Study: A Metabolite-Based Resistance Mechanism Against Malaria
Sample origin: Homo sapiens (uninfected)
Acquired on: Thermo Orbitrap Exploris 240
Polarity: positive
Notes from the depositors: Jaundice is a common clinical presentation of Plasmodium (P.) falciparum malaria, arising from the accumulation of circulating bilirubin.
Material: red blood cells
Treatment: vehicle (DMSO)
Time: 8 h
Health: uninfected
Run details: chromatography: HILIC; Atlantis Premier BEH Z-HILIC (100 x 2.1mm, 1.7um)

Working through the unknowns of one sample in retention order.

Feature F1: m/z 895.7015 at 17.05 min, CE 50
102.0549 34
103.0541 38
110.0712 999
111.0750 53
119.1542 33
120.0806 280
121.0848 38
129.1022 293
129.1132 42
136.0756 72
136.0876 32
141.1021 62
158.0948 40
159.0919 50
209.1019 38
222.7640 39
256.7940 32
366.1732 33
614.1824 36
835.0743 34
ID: Low-mass fragments fit 141.1021 C7H13N2O+, 136.0756 C8H10NO+, 129.1022 C6H13N2O+, 120.0806 C8H10N+, 110.0712 C5H8N3+. Often a marker: 120.0806 (phenylalanine immonium), 110.0712 (histidine immonium); isomers are possible. Formula: undetermined. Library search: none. The spectrum may be mixed.

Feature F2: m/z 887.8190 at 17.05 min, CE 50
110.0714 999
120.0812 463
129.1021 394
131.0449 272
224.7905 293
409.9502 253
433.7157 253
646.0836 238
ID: Low-mass fragments fit 129.1021 C6H13N2O+, 110.0714 C5H8N3+. Often a marker: 110.0714 (histidine immonium); isomers are possible. Formula: undetermined. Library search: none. The spectrum may be mixed.

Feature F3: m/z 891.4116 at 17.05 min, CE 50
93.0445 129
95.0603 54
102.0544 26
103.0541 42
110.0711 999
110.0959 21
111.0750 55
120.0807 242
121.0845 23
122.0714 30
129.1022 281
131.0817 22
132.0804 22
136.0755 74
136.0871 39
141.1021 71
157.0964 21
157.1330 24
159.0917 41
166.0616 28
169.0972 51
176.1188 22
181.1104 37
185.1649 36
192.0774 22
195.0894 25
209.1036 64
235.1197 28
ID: Low-mass fragments fit 169.0972 C8H13N2O2+, 141.1021 C7H13N2O+, 136.0755 C8H10NO+, 129.1022 C6H13N2O+, 120.0807 C8H10N+, 110.0711 C5H8N3+, 95.0603 C5H7N2+, 93.0445 C5H5N2+. Often a marker: 120.0807 (phenylalanine immonium), 110.0711 (histidine immonium); isomers are possible. Formula: undetermined. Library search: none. The spectrum may be mixed.

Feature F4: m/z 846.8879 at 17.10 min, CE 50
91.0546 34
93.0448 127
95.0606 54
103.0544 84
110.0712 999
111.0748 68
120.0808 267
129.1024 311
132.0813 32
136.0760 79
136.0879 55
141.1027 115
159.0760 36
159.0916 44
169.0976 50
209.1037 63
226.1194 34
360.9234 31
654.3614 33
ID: Low-mass fragments fit 136.0760 C8H10NO+, 129.1024 C6H13N2O+, 120.0808 C8H10N+, 110.0712 C5H8N3+, 103.0544 C8H7+, 95.0606 C5H7N2+, 93.0448 C5H5N2+. Often a marker: 120.0808 (phenylalanine immonium), 110.0712 (histidine immonium); isomers are possible. Formula: undetermined. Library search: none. The spectrum may be mixed.

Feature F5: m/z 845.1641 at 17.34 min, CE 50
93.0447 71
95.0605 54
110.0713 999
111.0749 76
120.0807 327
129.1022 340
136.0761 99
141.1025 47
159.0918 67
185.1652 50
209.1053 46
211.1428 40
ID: Low-mass fragments fit 159.0918 C10H11N2+, 129.1022 C6H13N2O+, 120.0807 C8H10N+, 110.0713 C5H8N3+, 95.0605 C5H7N2+, 93.0447 C5H5N2+. Often a marker: 120.0807 (phenylalanine immonium), 110.0713 (histidine immonium); isomers are possible. Formula: undetermined. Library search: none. The spectrum may be mixed.

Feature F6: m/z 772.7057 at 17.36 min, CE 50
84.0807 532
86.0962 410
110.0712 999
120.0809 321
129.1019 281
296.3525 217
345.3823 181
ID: Low-mass fragments fit 129.1019 C6H13N2O+, 120.0809 C8H10N+, 110.0712 C5H8N3+, 86.0962 C5H12N+, 84.0807 C5H10N+. Often a marker: 120.0809 (phenylalanine immonium), 110.0712 (histidine immonium), 86.0962 (leucine or isoleucine immonium); isomers are possible. Formula: undetermined. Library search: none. The spectrum may be mixed.

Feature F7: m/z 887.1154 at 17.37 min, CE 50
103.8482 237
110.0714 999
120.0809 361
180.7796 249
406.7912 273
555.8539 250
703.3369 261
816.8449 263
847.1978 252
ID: Low-mass fragments fit 120.0809 C8H10N+, 110.0714 C5H8N3+. Often a marker: 120.0809 (phenylalanine immonium), 110.0714 (histidine immonium); isomers are possible. Formula: undetermined. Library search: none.

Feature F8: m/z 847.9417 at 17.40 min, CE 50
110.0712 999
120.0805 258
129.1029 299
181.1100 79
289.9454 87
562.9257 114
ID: Low-mass fragments fit 120.0805 C8H10N+, 110.0712 C5H8N3+. Often a marker: 120.0805 (phenylalanine immonium), 110.0712 (histidine immonium); isomers are possible. Formula: undetermined. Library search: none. The spectrum may be mixed.

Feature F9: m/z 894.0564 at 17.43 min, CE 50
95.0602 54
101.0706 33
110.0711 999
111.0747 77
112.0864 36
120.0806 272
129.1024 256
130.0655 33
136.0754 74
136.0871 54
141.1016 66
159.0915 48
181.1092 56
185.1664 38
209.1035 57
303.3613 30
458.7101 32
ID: Low-mass fragments fit 136.0871 C7H10N3+, 136.0754 C8H10NO+, 129.1024 C6H13N2O+, 120.0806 C8H10N+, 110.0711 C5H8N3+, 95.0602 C5H7N2+. Often a marker: 120.0806 (phenylalanine immonium), 110.0711 (histidine immonium); isomers are possible. Formula: undetermined. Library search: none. The spectrum may be mixed.
